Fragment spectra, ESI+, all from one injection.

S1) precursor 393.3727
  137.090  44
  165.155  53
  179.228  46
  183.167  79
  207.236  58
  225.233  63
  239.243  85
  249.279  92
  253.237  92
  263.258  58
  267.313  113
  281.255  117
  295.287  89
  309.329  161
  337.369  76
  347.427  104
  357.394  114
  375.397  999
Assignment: Best ion formula, uncertain: C26H49O2+. A better scan would help confirm this. Some main peaks are unassigned, so the spectrum may be mixed. RT = 43.7 min

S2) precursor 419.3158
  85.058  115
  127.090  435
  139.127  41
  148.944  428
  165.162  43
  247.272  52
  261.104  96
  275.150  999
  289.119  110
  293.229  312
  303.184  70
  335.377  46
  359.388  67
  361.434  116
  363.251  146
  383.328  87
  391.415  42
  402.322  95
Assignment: Ion formula C26H43O4+; adduct and structure open. A better scan would help confirm this. RT = 43.8 min

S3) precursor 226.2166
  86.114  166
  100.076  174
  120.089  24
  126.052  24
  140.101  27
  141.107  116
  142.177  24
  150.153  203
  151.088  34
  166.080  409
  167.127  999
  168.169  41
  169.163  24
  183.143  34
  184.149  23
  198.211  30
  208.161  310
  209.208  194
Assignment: Best ion formula, uncertain: C14H28NO+. A better scan would help confirm this. Some main peaks are unassigned, so the spectrum may be mixed. RT = 44.4 min

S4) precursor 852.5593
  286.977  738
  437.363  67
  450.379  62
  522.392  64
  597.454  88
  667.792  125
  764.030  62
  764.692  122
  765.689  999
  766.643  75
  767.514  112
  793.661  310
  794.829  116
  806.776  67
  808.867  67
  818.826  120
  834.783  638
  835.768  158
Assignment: Best ion formula, uncertain: C43H83NO13P+. Another ion of the same compound would help confirm this. Some main peaks are unassigned, so the spectrum may be mixed. RT = 44.0 min

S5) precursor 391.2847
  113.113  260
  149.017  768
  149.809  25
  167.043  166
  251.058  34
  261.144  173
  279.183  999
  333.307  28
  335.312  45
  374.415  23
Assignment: Best ion formula, uncertain: C24H39O4+. A better scan would help confirm this. Some main peaks are unassigned, so the spectrum may be mixed. RT = 44.6 min

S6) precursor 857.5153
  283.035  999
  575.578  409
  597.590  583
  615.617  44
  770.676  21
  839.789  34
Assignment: Tentatively the lipid PI 34:2 (C43H79O13P, [M+Na]+). A better scan would help confirm this. RT = 44.3 min.
Peaks: 575.578: C39H75O2+

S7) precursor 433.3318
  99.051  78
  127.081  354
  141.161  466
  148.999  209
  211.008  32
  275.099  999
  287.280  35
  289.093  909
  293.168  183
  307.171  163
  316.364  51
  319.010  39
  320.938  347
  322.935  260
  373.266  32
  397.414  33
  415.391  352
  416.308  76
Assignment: Best ion formula, uncertain: C27H45O4+. A better scan would help confirm this. Some main peaks are unassigned, so the spectrum may be mixed. RT = 43.9 min

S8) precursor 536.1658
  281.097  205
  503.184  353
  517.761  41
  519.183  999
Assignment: Likely siloxane background ion. A better scan would help confirm this. RT = 44.2 min

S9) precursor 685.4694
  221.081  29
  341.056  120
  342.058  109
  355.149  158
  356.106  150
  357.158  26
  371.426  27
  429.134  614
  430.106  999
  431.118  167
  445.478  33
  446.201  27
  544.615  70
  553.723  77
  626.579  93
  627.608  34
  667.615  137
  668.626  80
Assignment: Likely siloxane background ion. A better scan would help confirm this. RT = 43.8 min

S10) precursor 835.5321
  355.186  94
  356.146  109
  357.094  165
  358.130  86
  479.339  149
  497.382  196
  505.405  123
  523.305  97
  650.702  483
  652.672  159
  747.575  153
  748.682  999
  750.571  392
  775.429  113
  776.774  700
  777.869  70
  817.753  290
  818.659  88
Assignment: Best ion formula, uncertain: C48H76NaO10+. Some main peaks are unassigned, so the spectrum may be mixed. RT = 44.4 min

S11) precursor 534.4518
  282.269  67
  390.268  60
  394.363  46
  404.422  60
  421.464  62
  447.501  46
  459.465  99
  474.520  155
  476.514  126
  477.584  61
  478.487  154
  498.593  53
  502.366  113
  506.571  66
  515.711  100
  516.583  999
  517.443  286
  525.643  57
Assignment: Best ion formula, uncertain: C33H60NO4+. A better scan would help confirm this. RT = 44.4 min

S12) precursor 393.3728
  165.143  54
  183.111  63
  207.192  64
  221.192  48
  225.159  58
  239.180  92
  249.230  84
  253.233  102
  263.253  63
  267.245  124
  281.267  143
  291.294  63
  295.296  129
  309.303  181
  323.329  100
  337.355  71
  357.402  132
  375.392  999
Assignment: Best ion formula, uncertain: C26H49O2+. A better scan would help confirm this. Some main peaks are unassigned, so the spectrum may be mixed. RT = 44.7 min

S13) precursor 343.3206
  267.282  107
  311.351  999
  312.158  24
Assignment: Ion formula C21H43O3+; adduct and structure open. Some main peaks are unassigned, so the spectrum may be mixed. RT = 43.5 min

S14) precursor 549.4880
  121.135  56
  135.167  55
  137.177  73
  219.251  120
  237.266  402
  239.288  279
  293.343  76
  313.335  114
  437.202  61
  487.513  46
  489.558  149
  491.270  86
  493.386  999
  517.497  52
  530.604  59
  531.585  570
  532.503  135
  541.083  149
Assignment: Ion formula C35H65O4+; adduct and structure open. A better scan would help confirm this. RT = 43.8 min

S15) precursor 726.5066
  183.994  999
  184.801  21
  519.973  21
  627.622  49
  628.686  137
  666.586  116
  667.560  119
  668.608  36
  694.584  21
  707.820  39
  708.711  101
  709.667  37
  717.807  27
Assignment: Tentatively the lipid PC 32:4 (C40H72NO8P, [M+H]+). RT = 44.1 min

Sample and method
Sample origin: Homo sapiens
Acquired on: LTQ Orbitrap Velos
Material: primary lung fibroblasts
Time: 48 h
Treatment: icMERS-CoV infection
Method: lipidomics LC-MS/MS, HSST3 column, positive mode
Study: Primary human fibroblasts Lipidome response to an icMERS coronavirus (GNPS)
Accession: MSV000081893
